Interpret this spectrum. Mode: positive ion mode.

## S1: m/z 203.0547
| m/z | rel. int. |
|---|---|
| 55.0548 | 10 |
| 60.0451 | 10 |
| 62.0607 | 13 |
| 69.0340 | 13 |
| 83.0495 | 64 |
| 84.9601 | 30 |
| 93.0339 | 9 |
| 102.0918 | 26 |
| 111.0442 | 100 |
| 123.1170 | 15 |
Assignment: Fragment formulas: 111.0442 C6H7O2+, 83.0495 C5H7O+, 69.0340 C4H5O+, 55.0548 C4H7+. Best ion formula, uncertain: C8H11O6+. (p = 0.87). Observed at 55 s.

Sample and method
Source given for the study: environmental samples
Acquired on: Q Exactive
Preparation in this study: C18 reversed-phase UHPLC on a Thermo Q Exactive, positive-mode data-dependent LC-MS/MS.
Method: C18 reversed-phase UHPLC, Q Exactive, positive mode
Dataset: EMP 500 Metabolomics
